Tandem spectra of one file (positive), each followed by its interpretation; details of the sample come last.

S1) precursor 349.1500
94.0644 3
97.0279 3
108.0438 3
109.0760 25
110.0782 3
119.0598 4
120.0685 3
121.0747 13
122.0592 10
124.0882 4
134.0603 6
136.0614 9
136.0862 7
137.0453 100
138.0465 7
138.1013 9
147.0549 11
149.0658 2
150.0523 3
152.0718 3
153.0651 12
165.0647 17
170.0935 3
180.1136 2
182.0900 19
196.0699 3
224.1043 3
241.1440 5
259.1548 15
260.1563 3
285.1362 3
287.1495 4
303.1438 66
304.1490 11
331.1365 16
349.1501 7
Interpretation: C16H21N4O5+; most likely C16H20N4O5 as [M+H]+. No structure assigned. Confidence 0.82. Eluted at 19 s.
Peaks: m/z 109.0760 C6H9N2+; m/z 121.0747 C7H9N2+; m/z 122.0592 C7H8NO+; m/z 134.0603 C8H8NO+; m/z 136.0862 C7H10N3+; m/z 137.0453 C5H5N4O+; m/z 138.1013 C7H12N3+; m/z 147.0549 C8H7N2O+; m/z 153.0651 C7H9N2O2+; m/z 165.0647 C8H9N2O2+; m/z 241.1440 C14H17N4+; m/z 259.1548 C14H19N4O+; m/z 303.1438 C15H19N4O3+; m/z 349.1501 precursor

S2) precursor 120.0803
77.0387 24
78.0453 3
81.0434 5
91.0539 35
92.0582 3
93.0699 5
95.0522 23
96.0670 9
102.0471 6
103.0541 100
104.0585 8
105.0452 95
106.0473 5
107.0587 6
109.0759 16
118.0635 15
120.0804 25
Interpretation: Composition C8H10N+; not identified further. This scan alone may not settle the call. Confidence 0.98. Eluted at 22 s.
Peaks: m/z 77.0387 C6H5+; m/z 91.0539 C7H7+; m/z 93.0699 C7H9+; m/z 103.0541 C8H7+; m/z 120.0804 precursor

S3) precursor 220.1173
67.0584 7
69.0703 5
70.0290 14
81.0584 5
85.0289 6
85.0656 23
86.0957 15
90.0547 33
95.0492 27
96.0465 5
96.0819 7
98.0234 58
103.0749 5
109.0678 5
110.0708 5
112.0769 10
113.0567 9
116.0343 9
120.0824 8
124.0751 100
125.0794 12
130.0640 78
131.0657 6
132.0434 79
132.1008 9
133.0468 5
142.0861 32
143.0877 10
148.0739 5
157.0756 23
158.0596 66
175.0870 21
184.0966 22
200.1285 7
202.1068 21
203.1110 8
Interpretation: Likely pantothenic acid, CC(C)(CO)C(O)C(=O)NCCC(=O)O (C9H17NO5, [M+H]+). Likely class: Organooxygen compounds. Confidence 0.81. Eluted at 25 s.
Peaks: m/z 69.0703 C5H9+; m/z 70.0290 C3H4NO+; m/z 85.0289 C4H5O2+; m/z 86.0957 C5H12N+; m/z 90.0547 C3H8NO2+; m/z 95.0492 C6H7O+; m/z 98.0234 C4H4NO2+; m/z 103.0749 C5H11O2+ (*C(O)C(C)(C)CO); m/z 116.0343 C4H6NO3+ (*C(=O)NCCC(=O)O); m/z 124.0751 C7H10NO+; m/z 130.0640 C9H8N+; m/z 132.0434 C8H6NO+; m/z 132.1008 C6H14NO2+; m/z 142.0861 C7H12NO2+; m/z 148.0739 C9H10NO+; m/z 184.0966 C9H14NO3+; m/z 202.1068 C9H16NO4+
Ranked candidates for C9H17NO5 [M+H]+: pantothenic acid, CC(C)(CO)C(O)C(=O)NCCC(=O)O: 0.81; 3-[(3,5-dihydroxy-3-methylpentanoyl)amino]propanoic acid, CC(O)(CCO)CC(=O)NCCC(=O)O: 0.03; other: 0.16

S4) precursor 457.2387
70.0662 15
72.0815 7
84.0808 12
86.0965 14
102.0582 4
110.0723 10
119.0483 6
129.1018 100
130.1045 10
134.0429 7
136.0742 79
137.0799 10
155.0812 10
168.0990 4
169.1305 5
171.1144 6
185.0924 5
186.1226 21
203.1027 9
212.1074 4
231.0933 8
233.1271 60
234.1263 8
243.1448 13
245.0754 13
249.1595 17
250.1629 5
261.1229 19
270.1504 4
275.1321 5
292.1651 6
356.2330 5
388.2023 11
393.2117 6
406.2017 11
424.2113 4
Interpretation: Low-mass fragments fit 129.1018 C6H13N2O+, 86.0965 C5H12N+, 84.0808 C5H10N+. Eluted at 193 s.

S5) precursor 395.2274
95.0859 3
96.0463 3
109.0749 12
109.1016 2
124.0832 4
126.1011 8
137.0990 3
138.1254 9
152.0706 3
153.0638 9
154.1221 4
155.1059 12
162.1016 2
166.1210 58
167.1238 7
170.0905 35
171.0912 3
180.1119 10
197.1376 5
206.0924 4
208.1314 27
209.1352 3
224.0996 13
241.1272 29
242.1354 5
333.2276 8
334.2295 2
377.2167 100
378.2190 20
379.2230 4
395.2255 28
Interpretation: Neutral losses: H2O to 377.2167. Low-mass fragments fit 155.1059 C9H15O2+, 109.0749 C6H9N2+. Eluted at 212 s.

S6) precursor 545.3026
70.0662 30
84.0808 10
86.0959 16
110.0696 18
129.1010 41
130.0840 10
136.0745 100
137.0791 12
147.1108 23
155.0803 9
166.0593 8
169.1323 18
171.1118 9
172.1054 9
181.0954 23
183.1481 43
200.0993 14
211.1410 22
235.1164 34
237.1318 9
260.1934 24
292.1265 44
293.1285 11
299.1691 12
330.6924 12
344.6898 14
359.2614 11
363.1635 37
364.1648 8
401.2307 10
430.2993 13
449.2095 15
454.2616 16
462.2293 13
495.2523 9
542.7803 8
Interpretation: Low-mass fragments fit 86.0959 C5H12N+, 84.0808 C5H10N+. Commonly read as 86.0959 (leucine or isoleucine immonium), though other structures fit. Eluted at 227 s.

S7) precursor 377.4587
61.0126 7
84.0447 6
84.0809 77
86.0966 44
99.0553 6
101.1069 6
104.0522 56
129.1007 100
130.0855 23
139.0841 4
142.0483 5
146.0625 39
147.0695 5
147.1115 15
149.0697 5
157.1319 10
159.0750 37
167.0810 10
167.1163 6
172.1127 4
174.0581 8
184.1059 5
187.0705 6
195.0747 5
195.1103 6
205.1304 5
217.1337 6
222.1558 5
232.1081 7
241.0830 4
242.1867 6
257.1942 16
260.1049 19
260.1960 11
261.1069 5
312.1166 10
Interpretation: Low-mass fragments fit 159.0750 C6H11N2O3+, 147.1115 C6H15N2O2+, 130.0855 C6H12NO2+, 101.1069 C5H13N2+, 99.0553 C4H7N2O+, 86.0966 C5H12N+, 84.0809 C5H10N+, 84.0447 C4H6NO+. Commonly read as 86.0966 (leucine or isoleucine immonium), 84.0809 (lysine or pipecolate immonium), though other structures fit. Eluted at 230 s.

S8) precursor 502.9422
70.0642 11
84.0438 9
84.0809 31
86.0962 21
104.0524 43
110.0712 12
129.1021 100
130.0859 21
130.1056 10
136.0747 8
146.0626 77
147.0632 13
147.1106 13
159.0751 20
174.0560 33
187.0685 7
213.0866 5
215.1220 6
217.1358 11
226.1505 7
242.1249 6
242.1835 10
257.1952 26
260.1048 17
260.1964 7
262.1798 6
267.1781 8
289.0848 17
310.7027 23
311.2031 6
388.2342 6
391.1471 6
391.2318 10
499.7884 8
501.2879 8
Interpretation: Low-mass fragments fit 159.0751 C6H11N2O3+, 130.0859 C6H12NO2+, 129.1021 C6H13N2O+, 86.0962 C5H12N+, 84.0809 C5H10N+, 84.0438 C4H6NO+, 70.0642 C4H8N+. Commonly read as 86.0962 (leucine or isoleucine immonium), 84.0809 (lysine or pipecolate immonium), though other structures fit. Eluted at 231 s.

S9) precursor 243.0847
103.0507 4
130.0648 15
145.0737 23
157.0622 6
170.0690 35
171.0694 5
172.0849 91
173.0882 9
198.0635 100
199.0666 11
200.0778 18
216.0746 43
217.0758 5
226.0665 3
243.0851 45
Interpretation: Ion formula probably C11H15O6+. This scan alone may not settle the call. Some main peaks are unassigned, so the spectrum may be mixed. Eluted at 233 s.

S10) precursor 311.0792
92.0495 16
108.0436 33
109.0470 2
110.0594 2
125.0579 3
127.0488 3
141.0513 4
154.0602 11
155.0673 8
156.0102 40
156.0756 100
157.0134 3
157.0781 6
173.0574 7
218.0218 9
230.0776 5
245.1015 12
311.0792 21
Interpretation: Likely Sulfadimethoxine, COc1cc(NS(=O)(=O)c2ccc(N)cc2)nc(OC)n1 (C12H14N4O4S, [M+H]+). Likely class: Benzene and substituted derivatives. Confidence 0.79. Eluted at 254 s.
Peaks: m/z 92.0495 C6H6N+ (*c1ccc(N)cc1); m/z 108.0436 C6H6NO+; m/z 154.0602 C6H8N3O2+ (*Nc1cc(OC)nc(OC)n1); m/z 156.0102 C6H6NO2S+ (*S(=O)(=O)c1ccc(N)cc1); m/z 156.0756 C6H10N3O2+ (*Nc1cc(OC)nc(OC)n1); m/z 218.0218 C6H8N3O4S+ (*S(=O)(=O)Nc1cc(OC)nc(OC)n1); m/z 245.1015 C12H13N4O2+; m/z 311.0792 precursor
Ranked candidates for C12H14N4O4S [M+H]+: Sulfadimethoxine, COc1cc(NS(=O)(=O)c2ccc(N)cc2)nc(OC)n1: 0.79; sulphamoprine, COc1cc(OC)nc(NS(=O)(=O)c2ccc(N)cc2)n1: 0.09; Sulfadoxine, COc1ncnc(NS(=O)(=O)c2ccc(N)cc2)c1OC: 0.05; other: 0.07

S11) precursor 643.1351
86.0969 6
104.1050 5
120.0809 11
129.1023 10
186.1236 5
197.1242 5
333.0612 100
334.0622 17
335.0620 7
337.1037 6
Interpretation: Ion formula probably C24H28N8NaO8S2+. Confidence 0.79. Eluted at 257 s.
Peaks: m/z 86.0969 C5H12N+; m/z 120.0809 C8H10N+; m/z 129.1023 C6H13N2O+

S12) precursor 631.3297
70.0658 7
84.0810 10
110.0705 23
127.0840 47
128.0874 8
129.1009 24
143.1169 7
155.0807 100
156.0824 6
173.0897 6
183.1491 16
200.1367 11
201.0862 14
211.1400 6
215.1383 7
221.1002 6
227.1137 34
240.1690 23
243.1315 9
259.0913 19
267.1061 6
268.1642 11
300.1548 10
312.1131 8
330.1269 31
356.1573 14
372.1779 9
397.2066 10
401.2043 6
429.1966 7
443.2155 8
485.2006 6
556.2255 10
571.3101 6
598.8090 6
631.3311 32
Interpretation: Low-mass fragments fit 155.0807 C7H11N2O2+, 110.0705 C5H8N3+, 84.0810 C5H10N+. Commonly read as 110.0705 (histidine immonium), though other structures fit. Eluted at 263 s.

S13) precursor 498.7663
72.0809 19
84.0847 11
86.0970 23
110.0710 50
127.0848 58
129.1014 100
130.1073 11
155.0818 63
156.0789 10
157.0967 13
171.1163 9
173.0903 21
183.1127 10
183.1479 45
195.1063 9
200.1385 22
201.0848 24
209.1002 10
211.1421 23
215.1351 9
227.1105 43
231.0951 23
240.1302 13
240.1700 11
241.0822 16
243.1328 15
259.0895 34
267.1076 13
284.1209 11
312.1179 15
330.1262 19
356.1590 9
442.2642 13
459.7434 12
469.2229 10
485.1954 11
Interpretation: Low-mass fragments fit 173.0903 C7H13N2O3+, 171.1163 C13H15+, 72.0809 C4H10N+. Eluted at 264 s.

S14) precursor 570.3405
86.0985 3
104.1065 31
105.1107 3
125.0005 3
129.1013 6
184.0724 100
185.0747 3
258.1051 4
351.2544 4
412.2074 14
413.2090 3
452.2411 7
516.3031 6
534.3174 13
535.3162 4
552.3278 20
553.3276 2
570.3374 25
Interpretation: A weak lead: LPC 18:1;O3, C26H52NO10P, [M+H]+. Confidence 0.92. Eluted at 266 s.
Peaks: m/z 104.1065 C5H14NO+; m/z 412.2074 C17H35NO8P+; m/z 534.3174 C26H49NO8P+; m/z 552.3278 C26H51NO9P+; m/z 570.3374 precursor

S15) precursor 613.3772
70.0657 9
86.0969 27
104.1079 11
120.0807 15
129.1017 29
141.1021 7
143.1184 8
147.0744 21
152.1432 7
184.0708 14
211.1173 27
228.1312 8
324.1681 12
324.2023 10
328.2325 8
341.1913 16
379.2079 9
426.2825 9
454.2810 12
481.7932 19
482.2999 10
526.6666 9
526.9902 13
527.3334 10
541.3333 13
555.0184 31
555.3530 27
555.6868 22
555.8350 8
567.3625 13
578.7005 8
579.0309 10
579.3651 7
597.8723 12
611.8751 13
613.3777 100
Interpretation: Low-mass fragments fit 152.1432 C10H18N+, 141.1021 C7H13N2O+, 129.1017 C6H13N2O+, 120.0807 C8H10N+. Commonly read as 120.0807 (phenylalanine immonium), though other structures fit. Eluted at 274 s.

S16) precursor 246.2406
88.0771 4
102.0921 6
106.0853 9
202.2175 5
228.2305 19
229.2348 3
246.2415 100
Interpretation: Ion formula probably C14H32NO2+. This scan alone may not settle the call. Confidence 0.70. Eluted at 296 s.
Peaks: m/z 228.2305 C14H30NO+; m/z 246.2415 precursor

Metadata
Source given for the study: food metagenome
MS platform: maXis
Setting: solid material, frozen
Method: C18 reverse phase UHPLC, ESI positive, Bruker maXis impact HD
Material: Duck_cooked_NS_as_to_skin_eaten
Extract: ethanol-water (19:1)
Project: GFOP - Food - Beverage - Data set 1
Accession: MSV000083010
